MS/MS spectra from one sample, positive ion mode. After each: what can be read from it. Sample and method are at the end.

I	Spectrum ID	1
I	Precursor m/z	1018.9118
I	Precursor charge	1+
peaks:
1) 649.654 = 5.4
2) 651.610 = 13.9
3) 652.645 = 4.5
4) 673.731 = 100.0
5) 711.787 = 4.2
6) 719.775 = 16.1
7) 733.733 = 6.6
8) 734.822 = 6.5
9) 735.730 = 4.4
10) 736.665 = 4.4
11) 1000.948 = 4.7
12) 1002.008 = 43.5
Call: Tentative composition C67H120NO5+. A better scan would help confirm this. Retention time: 73.2 min.

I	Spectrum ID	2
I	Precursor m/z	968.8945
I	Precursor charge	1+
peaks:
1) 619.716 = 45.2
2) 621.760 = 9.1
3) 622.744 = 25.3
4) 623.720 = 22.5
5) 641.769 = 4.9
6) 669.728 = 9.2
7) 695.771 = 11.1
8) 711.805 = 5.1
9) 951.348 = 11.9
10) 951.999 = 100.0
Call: Tentative composition C63H118NO5+. A better scan would help confirm this. Retention time: 73.3 min.

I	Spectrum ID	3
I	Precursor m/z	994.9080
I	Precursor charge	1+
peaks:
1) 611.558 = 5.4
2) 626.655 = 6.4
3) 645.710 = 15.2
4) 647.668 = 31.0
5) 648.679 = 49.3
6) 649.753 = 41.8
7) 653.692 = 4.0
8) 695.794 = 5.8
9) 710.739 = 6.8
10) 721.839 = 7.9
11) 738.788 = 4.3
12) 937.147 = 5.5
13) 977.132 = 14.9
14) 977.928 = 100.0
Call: Tentative composition C65H118NO5+. The selected precursor is its M+2 isotope peak. Retention time: 73.3 min.

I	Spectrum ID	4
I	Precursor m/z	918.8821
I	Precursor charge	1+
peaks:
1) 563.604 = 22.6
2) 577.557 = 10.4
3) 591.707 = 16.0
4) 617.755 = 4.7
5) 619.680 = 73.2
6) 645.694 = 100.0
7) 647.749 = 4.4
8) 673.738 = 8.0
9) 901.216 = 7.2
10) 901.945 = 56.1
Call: Tentative composition C59H116NO5+. A better scan would help confirm this. Retention time: 73.4 min.

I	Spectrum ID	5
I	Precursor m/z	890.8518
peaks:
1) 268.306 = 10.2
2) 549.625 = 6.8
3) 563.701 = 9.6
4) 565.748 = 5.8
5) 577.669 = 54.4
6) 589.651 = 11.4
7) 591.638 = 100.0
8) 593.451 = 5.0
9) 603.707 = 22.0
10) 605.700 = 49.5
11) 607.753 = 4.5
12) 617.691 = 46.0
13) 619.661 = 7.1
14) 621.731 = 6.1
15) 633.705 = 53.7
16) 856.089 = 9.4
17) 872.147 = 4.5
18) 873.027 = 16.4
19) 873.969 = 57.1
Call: Tentative composition C57H112NO5+. A better scan would help confirm this. Retention time: 73.4 min.

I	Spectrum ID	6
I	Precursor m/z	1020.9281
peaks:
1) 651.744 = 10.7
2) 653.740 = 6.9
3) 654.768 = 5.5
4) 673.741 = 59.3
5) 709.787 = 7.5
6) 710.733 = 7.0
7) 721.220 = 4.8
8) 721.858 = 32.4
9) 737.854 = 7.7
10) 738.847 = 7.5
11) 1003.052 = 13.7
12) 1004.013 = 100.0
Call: Tentative composition C67H122NO5+. A better scan would help confirm this. Retention time: 73.4 min.

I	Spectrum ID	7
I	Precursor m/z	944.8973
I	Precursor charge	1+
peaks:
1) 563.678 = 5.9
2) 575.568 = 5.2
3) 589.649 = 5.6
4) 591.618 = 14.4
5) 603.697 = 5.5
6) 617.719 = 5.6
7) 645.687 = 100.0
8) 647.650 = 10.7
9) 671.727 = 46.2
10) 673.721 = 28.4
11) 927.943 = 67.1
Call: Tentative composition C61H118NO5+. A better scan would help confirm this. Retention time: 73.5 min.

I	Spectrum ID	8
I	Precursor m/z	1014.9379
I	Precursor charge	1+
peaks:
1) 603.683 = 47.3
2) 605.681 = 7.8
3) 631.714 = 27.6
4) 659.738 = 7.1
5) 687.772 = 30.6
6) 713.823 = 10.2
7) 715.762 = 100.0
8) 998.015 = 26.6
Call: Ion formula C65H124NO6+; adduct and structure open. A better scan would help confirm this. Retention time: 73.5 min.

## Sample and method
Source: Homo sapiens
Acquired on: LTQ Orbitrap Velos
Time: 3 hours
Material: Calu-3 2B4 cells
Method: lipidomics, positive mode
Treatment: icMERS-CoV infection
Dataset: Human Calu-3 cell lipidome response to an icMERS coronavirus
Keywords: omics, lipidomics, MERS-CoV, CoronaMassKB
